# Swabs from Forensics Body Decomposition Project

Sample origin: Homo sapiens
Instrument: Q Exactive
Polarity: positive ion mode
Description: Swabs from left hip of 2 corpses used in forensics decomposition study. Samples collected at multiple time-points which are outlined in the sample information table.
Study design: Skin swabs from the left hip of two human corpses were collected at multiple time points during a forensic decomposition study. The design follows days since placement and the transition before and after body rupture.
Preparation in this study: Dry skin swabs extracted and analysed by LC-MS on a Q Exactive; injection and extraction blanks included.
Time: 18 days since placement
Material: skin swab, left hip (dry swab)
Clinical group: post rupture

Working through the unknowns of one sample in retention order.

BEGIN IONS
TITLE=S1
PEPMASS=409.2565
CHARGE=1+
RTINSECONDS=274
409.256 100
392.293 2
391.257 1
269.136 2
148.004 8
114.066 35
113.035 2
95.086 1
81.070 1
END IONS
Ion formula probably C21H38NaO6+. This ion alone may not settle the call.

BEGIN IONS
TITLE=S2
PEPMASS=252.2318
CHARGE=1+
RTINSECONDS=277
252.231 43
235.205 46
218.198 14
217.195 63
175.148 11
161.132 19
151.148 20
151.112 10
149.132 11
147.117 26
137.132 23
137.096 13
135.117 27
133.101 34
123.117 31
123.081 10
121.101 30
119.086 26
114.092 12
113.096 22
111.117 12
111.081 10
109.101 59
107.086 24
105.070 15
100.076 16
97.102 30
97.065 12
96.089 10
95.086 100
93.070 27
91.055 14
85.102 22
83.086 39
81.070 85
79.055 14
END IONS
Tentatively the lipid FA 16:2 amide (C16H29NO, [M+H]+).
Peaks:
- 79.055 C6H7+
- 81.070 C6H9+
- 83.086 C6H11+
- 85.102 C6H13+
- 91.055 C7H7+
- 93.070 C7H9+
- 95.086 C7H11+
- 97.065 C6H9O+
- 97.102 C7H13+
- 100.076 C5H10NO+
- 105.070 C8H9+
- 107.086 C8H11+
- 109.101 C8H13+
- 111.081 C7H11O+
- 111.117 C8H15+
- 113.096 C7H13O+
- 114.092 C6H12NO+
- 119.086 C9H11+
- 123.081 C8H11O+
- 123.117 C9H15+
- 133.101 C10H13+
- 135.117 C10H15+
- 137.096 C9H13O+
- 137.132 C10H17+
- 149.132 C11H17+
- 151.112 C10H15O+
- 151.148 C11H19+
- 175.148 C13H19+
- 217.195 C16H25+
- 235.205 C16H27O+
- 252.231 C16H30NO+ (precursor)

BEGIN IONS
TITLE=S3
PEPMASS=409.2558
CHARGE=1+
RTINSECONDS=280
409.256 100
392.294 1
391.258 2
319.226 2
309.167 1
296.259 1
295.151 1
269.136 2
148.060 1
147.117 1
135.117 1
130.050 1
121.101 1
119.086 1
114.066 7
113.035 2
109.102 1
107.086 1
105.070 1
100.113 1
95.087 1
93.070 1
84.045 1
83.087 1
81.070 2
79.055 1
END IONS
The ion is C21H38NaO6+. This ion alone may not settle the call.
